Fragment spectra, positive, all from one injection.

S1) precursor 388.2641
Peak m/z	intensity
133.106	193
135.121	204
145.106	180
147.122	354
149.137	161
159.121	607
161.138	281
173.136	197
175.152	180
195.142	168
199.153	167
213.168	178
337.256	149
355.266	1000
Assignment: Formula candidates: C19H38N3O3S+ (score 0.14, explains 79%). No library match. Retention 5.0 min.

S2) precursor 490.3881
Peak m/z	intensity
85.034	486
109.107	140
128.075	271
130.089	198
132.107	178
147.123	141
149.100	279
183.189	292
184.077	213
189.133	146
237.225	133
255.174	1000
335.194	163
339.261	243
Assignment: Best ion formula, uncertain: C30H52NO4+. A better scan would help confirm this. Retention 5.4 min.

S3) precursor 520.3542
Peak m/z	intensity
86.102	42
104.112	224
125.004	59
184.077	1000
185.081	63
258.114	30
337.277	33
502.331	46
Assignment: Formula candidates: C30H51NO4P+ (score 0.63, explains 66%). If right, neutral C30H50NO4P, [M+H]+. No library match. Retention 6.5 min.

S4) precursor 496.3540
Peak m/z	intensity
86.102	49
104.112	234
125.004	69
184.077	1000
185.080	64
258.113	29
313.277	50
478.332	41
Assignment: Formula candidates: C28H51NO4P+ (score 0.62, explains 66%). If right, neutral C28H50NO4P, [M+H]+. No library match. Retention 6.7 min.

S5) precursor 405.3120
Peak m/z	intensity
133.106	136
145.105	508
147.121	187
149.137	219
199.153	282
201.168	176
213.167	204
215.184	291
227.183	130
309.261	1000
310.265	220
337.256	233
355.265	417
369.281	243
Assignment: Best ion formula, uncertain: C27H42NaO+. Another ion of the same compound would help confirm this. Some main peaks are unassigned, so the spectrum may be mixed. Retention 6.8 min.

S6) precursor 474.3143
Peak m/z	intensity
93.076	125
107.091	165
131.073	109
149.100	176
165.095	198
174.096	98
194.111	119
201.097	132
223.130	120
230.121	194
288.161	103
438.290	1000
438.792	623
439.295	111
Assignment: No confident formula. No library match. Retention 7.1 min.

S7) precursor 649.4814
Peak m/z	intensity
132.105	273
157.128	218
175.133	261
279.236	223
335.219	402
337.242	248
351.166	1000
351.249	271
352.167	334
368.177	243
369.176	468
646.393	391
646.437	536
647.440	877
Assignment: Best ion formula, uncertain: C40H66NaO5+. Another ion of the same compound would help confirm this. Retention 7.2 min.

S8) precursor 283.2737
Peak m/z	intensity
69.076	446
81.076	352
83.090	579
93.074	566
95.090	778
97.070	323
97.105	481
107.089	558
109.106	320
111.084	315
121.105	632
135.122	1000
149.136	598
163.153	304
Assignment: Best ion formula, uncertain: C17H35N2O+. This spectrum alone may not be enough to confirm it. Some main peaks are unassigned, so the spectrum may be mixed. Retention 7.3 min.

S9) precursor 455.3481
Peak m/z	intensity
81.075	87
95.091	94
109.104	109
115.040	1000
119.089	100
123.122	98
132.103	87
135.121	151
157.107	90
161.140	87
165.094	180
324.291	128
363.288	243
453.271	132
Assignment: No confident formula. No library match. Retention 7.4 min.

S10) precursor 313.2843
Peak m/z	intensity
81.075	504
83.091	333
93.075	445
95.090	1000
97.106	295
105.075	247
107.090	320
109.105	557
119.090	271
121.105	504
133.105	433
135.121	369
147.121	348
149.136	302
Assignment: Best ion formula, uncertain: C18H37N2O2+. A better scan would help confirm this. Some main peaks are unassigned, so the spectrum may be mixed. Retention 7.8 min.

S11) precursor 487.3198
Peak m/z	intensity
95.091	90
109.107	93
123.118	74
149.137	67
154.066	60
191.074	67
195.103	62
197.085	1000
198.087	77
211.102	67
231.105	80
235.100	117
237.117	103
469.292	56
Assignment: No confident formula. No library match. Retention 8.0 min.

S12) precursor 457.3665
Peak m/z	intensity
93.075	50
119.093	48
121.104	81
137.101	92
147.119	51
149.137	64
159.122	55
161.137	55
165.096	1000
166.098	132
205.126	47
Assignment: Best ion formula, uncertain: C30H49O3+. A better scan would help confirm this. Retention 8.1 min.

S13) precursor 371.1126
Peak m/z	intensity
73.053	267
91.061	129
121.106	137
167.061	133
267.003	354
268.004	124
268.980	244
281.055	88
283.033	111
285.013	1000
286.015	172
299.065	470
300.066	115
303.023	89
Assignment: Reads as siloxane background ion. (p = 0.95). Retention 8.5 min.

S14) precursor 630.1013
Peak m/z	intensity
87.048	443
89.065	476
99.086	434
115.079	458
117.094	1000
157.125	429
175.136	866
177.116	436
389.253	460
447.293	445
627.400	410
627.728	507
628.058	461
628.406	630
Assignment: Reads as siloxane background ion. A better scan would help confirm this. (p = 0.90). Retention 9.0 min.

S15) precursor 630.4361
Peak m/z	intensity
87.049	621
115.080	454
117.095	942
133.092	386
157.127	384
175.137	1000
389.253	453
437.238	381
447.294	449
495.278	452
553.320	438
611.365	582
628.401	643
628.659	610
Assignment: Reads as siloxane background ion. A better scan would help confirm this. (p = 0.87). Retention 9.0 min.

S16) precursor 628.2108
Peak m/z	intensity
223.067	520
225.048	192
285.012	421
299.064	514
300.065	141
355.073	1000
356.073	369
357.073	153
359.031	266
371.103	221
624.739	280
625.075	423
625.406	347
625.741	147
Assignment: Reads as siloxane background ion. (p = 0.95). Retention 9.1 min.

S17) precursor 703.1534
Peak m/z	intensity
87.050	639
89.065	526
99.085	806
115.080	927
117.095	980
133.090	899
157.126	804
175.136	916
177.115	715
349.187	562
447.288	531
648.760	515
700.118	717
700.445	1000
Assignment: Reads as siloxane background ion. A better scan would help confirm this. (p = 0.85). Retention 9.5 min.

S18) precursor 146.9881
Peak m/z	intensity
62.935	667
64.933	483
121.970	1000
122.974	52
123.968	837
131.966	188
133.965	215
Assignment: Reads as inorganic or metal-containing ion. (p = 0.80). Retention 9.9 min.

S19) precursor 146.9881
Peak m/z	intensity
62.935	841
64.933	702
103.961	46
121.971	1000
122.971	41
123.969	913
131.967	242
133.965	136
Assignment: Reads as inorganic or metal-containing ion. (p = 0.80). Retention 10.6 min.

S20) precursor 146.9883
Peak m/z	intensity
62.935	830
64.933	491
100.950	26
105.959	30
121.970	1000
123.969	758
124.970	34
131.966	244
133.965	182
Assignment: Reads as inorganic or metal-containing ion. (p = 0.80). Retention 11.1 min.

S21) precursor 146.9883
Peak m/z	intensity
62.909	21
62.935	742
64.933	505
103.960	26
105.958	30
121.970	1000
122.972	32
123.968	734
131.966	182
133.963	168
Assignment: Reads as inorganic or metal-containing ion. (p = 0.80). Retention 11.7 min.

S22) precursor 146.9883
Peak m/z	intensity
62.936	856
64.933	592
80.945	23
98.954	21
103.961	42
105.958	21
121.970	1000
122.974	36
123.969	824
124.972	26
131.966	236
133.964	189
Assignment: Reads as inorganic or metal-containing ion. (p = 0.80). Retention 12.2 min.

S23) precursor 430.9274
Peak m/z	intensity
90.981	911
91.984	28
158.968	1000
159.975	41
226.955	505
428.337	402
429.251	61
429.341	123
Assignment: Reads as inorganic or metal-containing ion. (p = 0.80). Retention 12.2 min.

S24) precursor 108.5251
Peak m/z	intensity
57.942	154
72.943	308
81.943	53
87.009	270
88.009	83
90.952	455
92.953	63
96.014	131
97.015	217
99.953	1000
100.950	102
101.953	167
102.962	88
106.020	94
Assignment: Reads as inorganic or metal-containing ion. (p = 0.80). Retention 12.3 min.

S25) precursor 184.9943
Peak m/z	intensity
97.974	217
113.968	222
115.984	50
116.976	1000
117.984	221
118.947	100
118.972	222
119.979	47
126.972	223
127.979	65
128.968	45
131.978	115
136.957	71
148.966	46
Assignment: Reads as inorganic or metal-containing ion. (p = 0.80). Retention 12.3 min.

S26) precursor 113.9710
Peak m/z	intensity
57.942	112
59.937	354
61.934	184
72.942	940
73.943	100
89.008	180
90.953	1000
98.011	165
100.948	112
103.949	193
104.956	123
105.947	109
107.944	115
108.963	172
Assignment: Reads as inorganic or metal-containing ion. (p = 0.80). Retention 12.3 min.

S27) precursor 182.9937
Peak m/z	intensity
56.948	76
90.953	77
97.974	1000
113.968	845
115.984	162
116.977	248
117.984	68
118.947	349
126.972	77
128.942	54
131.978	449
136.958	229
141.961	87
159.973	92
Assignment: Reads as inorganic or metal-containing ion. (p = 0.80). Retention 12.4 min.

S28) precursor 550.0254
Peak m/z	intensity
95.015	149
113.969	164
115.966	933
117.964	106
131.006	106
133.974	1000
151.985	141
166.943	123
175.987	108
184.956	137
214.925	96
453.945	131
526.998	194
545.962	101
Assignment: Reads as inorganic or metal-containing ion. (p = 0.80). Retention 12.5 min.

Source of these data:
Organism: Mus musculus
Instrument: impact
Study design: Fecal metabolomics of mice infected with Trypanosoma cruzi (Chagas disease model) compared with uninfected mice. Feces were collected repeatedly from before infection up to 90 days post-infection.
Health: healthy
Method: LC-MS C18 positive ESI, maXis Impact
Treatment: uninfected control
Material: feces
Latitude and longitude as deposited: 32.84 N, 117.26 W
Extract: 50% methanol
Infection phase: post
Time: day 14 post-infection
Accession: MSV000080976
